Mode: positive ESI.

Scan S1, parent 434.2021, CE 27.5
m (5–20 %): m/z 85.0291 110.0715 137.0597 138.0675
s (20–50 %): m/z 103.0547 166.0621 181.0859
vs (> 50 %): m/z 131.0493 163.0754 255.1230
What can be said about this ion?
[M+NH4]+ of C19H28O10; a weak lead is COc1cc(C=CCO)ccc1OC(CO)COC1OC(CO)C(O)C(O)C1O or something close to it.
Annotated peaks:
- 85.0291 C4H5O2+
- 103.0547 C8H7+
- 131.0493 C9H7O+
- 137.0597 C8H9O2+
- 138.0675 C8H10O2+•
- 163.0754 C10H11O2+
- 166.0621 C9H10O3+•
- 181.0859 C10H13O3+
- 255.1230 C13H19O5+ (loss of C6H13NO5)
Candidates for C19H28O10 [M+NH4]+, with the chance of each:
- COc1cc(C=CCO)ccc1OC(CO)COC1OC(CO)C(O)C(O)C1O (0.28)
- COc1cc(C=CCOC(CO)COC2OC(CO)C(O)C(O)C2O)ccc1O (0.13)
- something else (0.59)

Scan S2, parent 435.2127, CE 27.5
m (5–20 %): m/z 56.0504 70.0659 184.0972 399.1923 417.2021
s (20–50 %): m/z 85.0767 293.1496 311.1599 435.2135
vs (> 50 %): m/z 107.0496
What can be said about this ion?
Best ion formula, uncertain: C22H31N2O7+.
Annotated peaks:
- 56.0504 C3H6N+
- 70.0659 C4H8N+
- 85.0767 C4H9N2+
- 107.0496 C7H7O+
- 184.0972 C9H14NO3+
- 293.1496 C15H21N2O4+ (loss of C7H10O3)
- 399.1923 C22H27N2O5+ (loss of 2 H2O)
- 417.2021 C22H29N2O6+ (loss of H2O)
- 435.2135 C22H31N2O7+ (precursor)

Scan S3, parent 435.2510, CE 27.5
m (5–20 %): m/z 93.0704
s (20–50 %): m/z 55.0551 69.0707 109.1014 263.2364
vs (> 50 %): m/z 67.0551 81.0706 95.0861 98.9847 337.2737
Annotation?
A weak lead: LPA 18:2, C21H39O7P, [M+H]+.
Annotated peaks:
- 55.0551 C4H7+
- 67.0551 C5H7+
- 69.0707 C5H9+
- 81.0706 C6H9+
- 93.0704 C7H9+
- 95.0861 C7H11+
- 98.9847 H4O4P+
- 109.1014 C8H13+
- 337.2737 C21H37O3+ (loss of H3PO4)

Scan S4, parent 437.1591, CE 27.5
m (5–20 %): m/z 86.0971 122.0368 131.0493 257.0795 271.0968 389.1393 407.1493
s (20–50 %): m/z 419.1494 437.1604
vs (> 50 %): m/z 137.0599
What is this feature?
Mass differences fit H2O to 419.1494, CH2O to 407.1493. Low-mass fragments fit 86.0971 C5H12N+. Formula candidates: C20H26ClN4O5+ (score 0.17, explains 96%). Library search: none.

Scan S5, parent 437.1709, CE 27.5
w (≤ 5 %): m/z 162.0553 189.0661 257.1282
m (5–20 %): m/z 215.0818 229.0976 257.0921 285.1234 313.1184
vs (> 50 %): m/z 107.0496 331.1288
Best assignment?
Best ion formula, uncertain: C24H25N2O6+.

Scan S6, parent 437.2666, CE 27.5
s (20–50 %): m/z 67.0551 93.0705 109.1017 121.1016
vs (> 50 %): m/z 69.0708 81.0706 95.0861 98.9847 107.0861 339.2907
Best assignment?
Ion C21H42O7P+, likely [M+H]+ of C21H41O7P; structure open. Likely class: Glycerophospholipids.
Annotated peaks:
- 67.0551 C5H7+
- 69.0708 C5H9+
- 81.0706 C6H9+
- 93.0705 C7H9+
- 95.0861 C7H11+
- 98.9847 H4O4P+
- 107.0861 C8H11+
- 109.1017 C8H13+
- 121.1016 C9H13+
- 339.2907 C21H39O3+ (loss of H3PO4)

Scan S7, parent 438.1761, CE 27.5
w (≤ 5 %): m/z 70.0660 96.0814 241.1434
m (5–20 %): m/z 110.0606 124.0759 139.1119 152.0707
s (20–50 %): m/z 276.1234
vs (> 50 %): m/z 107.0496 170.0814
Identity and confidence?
Best ion formula, uncertain: C21H28NO9+.
Annotated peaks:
- 107.0496 C7H7O+
- 139.1119 C9H15O+
- 152.0707 C8H10NO2+
- 170.0814 C8H12NO3+
- 276.1234 C15H18NO4+ (loss of C6H10O5)

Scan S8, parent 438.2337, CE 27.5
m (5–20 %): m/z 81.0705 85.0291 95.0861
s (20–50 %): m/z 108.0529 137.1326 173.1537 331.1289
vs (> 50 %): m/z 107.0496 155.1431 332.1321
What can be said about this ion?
Best ion formula, uncertain: C19H36NO10+.
Annotated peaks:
- 81.0705 C6H9+
- 85.0291 C4H5O2+
- 95.0861 C7H11+
- 107.0496 C7H7O+
- 137.1326 C10H17+
- 155.1431 C10H19O+
- 173.1537 C10H21O2+

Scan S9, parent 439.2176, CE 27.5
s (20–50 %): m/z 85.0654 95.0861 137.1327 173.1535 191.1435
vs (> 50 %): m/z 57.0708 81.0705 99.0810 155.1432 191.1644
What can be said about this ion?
Low-mass fragments fit 155.1432 C10H19O+, 137.1327 C10H17+, 99.0810 C6H11O+, 95.0861 C7H11+, 85.0654 C5H9O+, 81.0705 C6H9+. Formula: undetermined. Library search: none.

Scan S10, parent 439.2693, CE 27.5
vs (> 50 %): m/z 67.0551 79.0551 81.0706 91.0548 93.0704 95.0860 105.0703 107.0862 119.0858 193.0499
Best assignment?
Ion C24H39O7+, likely [M+H]+ of C24H38O7; structure open.
Annotated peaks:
- 67.0551 C5H7+
- 79.0551 C6H7+
- 81.0706 C6H9+
- 91.0548 C7H7+
- 93.0704 C7H9+
- 95.0860 C7H11+
- 105.0703 C8H9+
- 107.0862 C8H11+
- 119.0858 C9H11+
- 193.0499 C10H9O4+

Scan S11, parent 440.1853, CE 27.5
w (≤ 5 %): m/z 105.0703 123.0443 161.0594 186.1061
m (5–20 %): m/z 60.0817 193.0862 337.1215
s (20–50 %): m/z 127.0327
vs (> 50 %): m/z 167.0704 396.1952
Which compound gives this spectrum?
Formula candidates: C20H30N3O6S+ (score 0.47, explains 85%). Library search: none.

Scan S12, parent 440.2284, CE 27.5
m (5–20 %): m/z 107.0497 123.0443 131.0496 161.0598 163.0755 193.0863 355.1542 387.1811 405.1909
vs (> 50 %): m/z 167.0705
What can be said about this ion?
Tentatively 5,5'-Dimethoxysecoisolariciresinol, COc1cc(CC(CO)C(CO)Cc2cc(OC)c(O)c(OC)c2)cc(OC)c1O (C22H30O8, [M+NH4]+).
Annotated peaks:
- 107.0497 C7H7O+
- 123.0443 C7H7O2+
- 131.0496 C9H7O+
- 161.0598 C10H9O2+
- 163.0755 C10H11O2+
- 167.0705 C9H11O3+
- 193.0863 C11H13O3+
- 355.1542 C21H23O5+ (loss of CH11NO3)
- 387.1811 C22H27O6+ (loss of 2 H2O + NH3)
- 405.1909 C22H29O7+ (loss of H2O + NH3)
Candidates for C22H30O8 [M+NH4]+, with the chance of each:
- 5,5'-Dimethoxysecoisolariciresinol, COc1cc(CC(CO)C(CO)Cc2cc(OC)c(O)c(OC)c2)cc(OC)c1O (0.53)
- something else (0.47)

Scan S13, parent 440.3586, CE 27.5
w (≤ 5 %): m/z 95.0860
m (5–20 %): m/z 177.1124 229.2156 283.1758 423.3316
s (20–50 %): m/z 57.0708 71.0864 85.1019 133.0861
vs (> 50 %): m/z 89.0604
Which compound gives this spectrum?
[M+NH4]+ of C22H46O7; a weak lead is CCCCCCCCCCOCCOCCOCCOCCOCCOCCO or something close to it.
Annotated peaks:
- 57.0708 C4H9+
- 71.0864 C5H11+
- 85.1019 C6H13+
- 89.0604 C4H9O2+
- 95.0860 C7H11+
- 133.0861 C6H13O3+
- 177.1124 C8H17O4+
- 283.1758 C12H27O7+ (loss of C10H23N)
Candidates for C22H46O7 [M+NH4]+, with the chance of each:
- CCCCCCCCCCOCCOCCOCCOCCOCCOCCO (0.63)
- CC(C)CCCCCCCOCCOCCOCCOCCOCCOCCO (0.06)
- something else (0.31)

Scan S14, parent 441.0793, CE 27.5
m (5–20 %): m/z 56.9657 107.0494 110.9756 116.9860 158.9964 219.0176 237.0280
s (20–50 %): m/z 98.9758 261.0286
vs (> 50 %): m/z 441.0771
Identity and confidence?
Low-mass fragments fit 107.0494 C7H7O+. Formula: undetermined. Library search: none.

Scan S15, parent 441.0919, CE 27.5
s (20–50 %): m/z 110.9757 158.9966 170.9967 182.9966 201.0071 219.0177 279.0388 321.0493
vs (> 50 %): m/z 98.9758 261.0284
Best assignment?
Reads as metal adduct ion.

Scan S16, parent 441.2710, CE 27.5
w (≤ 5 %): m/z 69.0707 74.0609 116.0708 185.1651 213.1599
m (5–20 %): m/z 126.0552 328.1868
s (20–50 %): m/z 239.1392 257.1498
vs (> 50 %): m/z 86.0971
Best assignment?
Best ion formula, uncertain: C21H37N4O6+.
Annotated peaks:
- 69.0707 C5H9+
- 86.0971 C5H12N+
- 126.0552 C6H8NO2+
- 239.1392 C12H19N2O3+
- 257.1498 C12H21N2O4+ (loss of C9H16N2O2)
- 328.1868 C15H26N3O5+ (loss of C6H11NO)

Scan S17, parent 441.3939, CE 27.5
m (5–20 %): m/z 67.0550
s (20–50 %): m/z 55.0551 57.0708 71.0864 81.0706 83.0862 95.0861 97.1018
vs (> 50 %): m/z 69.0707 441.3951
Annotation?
A weak lead: MG 24:1, C27H52O4, [M+H]+.
Annotated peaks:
- 55.0551 C4H7+
- 57.0708 C4H9+
- 67.0550 C5H7+
- 69.0707 C5H9+
- 71.0864 C5H11+
- 81.0706 C6H9+
- 83.0862 C6H11+
- 95.0861 C7H11+
- 97.1018 C7H13+
- 441.3951 C27H53O4+ (precursor)

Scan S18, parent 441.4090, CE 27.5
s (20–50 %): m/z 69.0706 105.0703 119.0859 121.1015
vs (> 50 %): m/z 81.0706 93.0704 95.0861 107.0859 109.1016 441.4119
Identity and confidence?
Ion C31H53O+, likely [M+H]+ of C31H52O; structure open.
Annotated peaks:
- 69.0706 C5H9+
- 81.0706 C6H9+
- 93.0704 C7H9+
- 95.0861 C7H11+
- 105.0703 C8H9+
- 107.0859 C8H11+
- 109.1016 C8H13+
- 119.0859 C9H11+
- 121.1015 C9H13+
- 441.4119 C31H53O+ (precursor)
Candidates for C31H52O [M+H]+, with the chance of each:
- 24-methylenecycloartanol, C=C(CCC(C)C1CCC2(C)C3CCC4C(C)(C)C(O)CCC45CC35CCC12C)C(C)C (0.10)
- Eburicol, C=C(CCC(C)C1CCC2(C)C3=C(CCC12C)C1(C)CCC(O)C(C)(C)C1CC3)C(C)C (0.06)
- something else (0.84)

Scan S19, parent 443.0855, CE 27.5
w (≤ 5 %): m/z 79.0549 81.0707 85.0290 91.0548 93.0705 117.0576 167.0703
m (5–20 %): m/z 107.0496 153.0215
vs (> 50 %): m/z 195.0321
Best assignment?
Low-mass fragments fit 107.0496 C7H7O+. Formula candidates: C18H20ClN2O9+ (score 0.16, explains 85%). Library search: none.

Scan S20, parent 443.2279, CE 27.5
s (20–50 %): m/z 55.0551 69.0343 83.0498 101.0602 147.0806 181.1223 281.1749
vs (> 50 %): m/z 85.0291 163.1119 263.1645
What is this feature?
Mass differences fit C6H10O5 to 281.1749, C6H12O6 to 263.1645. Low-mass fragments fit 163.1119 C11H15O+, 147.0806 C10H11O+, 101.0602 C5H9O2+, 85.0291 C4H5O2+, 83.0498 C5H7O+. Formula: undetermined. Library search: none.

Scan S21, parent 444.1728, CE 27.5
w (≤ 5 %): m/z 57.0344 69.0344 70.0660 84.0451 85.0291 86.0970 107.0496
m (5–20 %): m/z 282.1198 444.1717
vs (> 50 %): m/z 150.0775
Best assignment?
Best ion formula, uncertain: C17H26N5O9+.
Annotated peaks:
- 70.0660 C4H8N+
- 85.0291 C4H5O2+
- 444.1717 C17H26N5O9+ (precursor)

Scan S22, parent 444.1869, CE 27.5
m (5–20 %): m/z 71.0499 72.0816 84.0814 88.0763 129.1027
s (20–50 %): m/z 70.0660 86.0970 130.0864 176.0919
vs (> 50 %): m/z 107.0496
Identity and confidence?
Best ion formula, uncertain: C20H30NO10+.
Annotated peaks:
- 70.0660 C4H8N+
- 71.0499 C4H7O+
- 72.0816 C4H10N+
- 84.0814 C5H10N+
- 86.0970 C5H12N+
- 88.0763 C4H10NO+
- 107.0496 C7H7O+
- 130.0864 C6H12NO2+
- 176.0919 C7H14NO4+

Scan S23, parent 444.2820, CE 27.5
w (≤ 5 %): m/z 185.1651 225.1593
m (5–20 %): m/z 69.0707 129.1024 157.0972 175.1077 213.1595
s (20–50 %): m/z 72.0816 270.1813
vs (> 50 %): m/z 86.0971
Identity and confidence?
Best ion formula, uncertain: C20H38N5O6+. This spectrum alone may not be enough to confirm it.
Annotated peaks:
- 69.0707 C5H9+
- 72.0816 C4H10N+
- 86.0971 C5H12N+
- 129.1024 C6H13N2O+
- 157.0972 C7H13N2O2+
- 175.1077 C7H15N2O3+
- 185.1651 C10H21N2O+
- 270.1813 C13H24N3O3+ (loss of C7H14N2O3)

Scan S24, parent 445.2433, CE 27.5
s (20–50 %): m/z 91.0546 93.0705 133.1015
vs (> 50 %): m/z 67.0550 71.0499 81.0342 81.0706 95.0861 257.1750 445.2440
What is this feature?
Low-mass fragments fit 133.1015 C10H13+, 95.0861 C7H11+, 93.0705 C7H9+, 91.0546 C7H7+, 81.0706 C6H9+, 81.0342 C5H5O+. Formula: undetermined. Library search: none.

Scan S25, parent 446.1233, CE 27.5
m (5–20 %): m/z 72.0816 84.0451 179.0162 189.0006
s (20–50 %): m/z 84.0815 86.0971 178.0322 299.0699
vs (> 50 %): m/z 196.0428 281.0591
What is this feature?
Ion C17H24N3O9S+, likely [M+H]+ of C17H23N3O9S; structure open.
Annotated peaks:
- 72.0816 C4H10N+
- 84.0451 C4H6NO+
- 84.0815 C5H10N+
- 86.0971 C5H12N+
- 178.0322 C9H8NOS+
- 179.0162 C9H7O2S+
- 196.0428 C9H10NO2S+
- 281.0591 C12H13N2O4S+ (loss of C5H11NO5)
- 299.0699 C12H15N2O5S+ (loss of C5H9NO4)

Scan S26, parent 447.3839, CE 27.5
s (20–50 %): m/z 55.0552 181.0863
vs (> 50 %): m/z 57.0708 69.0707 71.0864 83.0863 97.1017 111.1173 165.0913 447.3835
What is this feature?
Ion C29H51O3+, likely [M+H]+ of C29H50O3; structure open.
Annotated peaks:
- 55.0552 C4H7+
- 57.0708 C4H9+
- 69.0707 C5H9+
- 71.0864 C5H11+
- 83.0863 C6H11+
- 97.1017 C7H13+
- 111.1173 C8H15+
- 165.0913 C10H13O2+
- 181.0863 C10H13O3+
- 447.3835 C29H51O3+ (precursor)
Candidates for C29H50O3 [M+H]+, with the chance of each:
- Tocopherylquinone, CC1=C(C)C(=O)C(CCC(C)(O)CCCC(C)CCCC(C)CCCC(C)C)=C(C)C1=O (0.30)
- Cc1c(O)c(C)c2c(c1CO)OC(C)(CCCC(C)CCCC(C)CCCC(C)C)CC2 (0.16)
- CC1=C(C)C2(O)OC(C)(CCCC(C)CCCC(C)CCCC(C)C)CCC2=C(C)C1=O (0.10)
- CC1=C(C)C2=C(CCC(C)(CCCC(C)CCCC(C)CCCC(C)C)O2)C(C)(O)C1=O (0.07)
- Cc1c(C)c2c(c(C)c1OO)CCC(C)(CCCC(C)CCCC(C)CCCC(C)C)O2 (0.06)
- something else (0.31)

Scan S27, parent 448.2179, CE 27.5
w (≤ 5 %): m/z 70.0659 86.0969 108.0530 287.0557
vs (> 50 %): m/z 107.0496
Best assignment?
Ion C20H34NO10+, likely [M+NH4]+ of C20H30O10; structure open.
Annotated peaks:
- 107.0496 C7H7O+
Candidates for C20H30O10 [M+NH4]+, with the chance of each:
- CC(C)C(O)(C(=O)OCc1ccc(OC2OC(CO)C(O)C(O)C2O)cc1)C(C)O (0.40)
- something else (0.60)

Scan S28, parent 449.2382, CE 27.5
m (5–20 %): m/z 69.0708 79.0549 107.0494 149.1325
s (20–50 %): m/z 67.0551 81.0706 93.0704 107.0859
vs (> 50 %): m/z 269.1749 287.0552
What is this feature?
Ion C21H37O10+, likely [M+H]+ of C21H36O10; structure open.
Annotated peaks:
- 67.0551 C5H7+
- 69.0708 C5H9+
- 79.0549 C6H7+
- 81.0706 C6H9+
- 93.0704 C7H9+
- 107.0494 C7H7O+
- 107.0859 C8H11+
- 149.1325 C11H17+
- 269.1749 C15H25O4+ (loss of C6H12O6)

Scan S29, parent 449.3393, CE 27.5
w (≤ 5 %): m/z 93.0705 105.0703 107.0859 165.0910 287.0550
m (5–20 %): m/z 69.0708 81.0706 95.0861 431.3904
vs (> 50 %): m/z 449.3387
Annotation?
Low-mass fragments fit 107.0859 C8H11+, 105.0703 C8H9+, 95.0861 C7H11+, 93.0705 C7H9+, 81.0706 C6H9+. Formula: undetermined. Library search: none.

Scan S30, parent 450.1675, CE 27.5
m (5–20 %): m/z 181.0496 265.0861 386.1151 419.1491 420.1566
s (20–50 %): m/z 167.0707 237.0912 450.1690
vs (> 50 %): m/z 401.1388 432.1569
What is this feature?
Formula candidates: C19H29N3NaO6S+ (score 0.24, explains 100%). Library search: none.

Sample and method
Study organism: Bletilla striata
Instrument: Q Exactive
Dataset: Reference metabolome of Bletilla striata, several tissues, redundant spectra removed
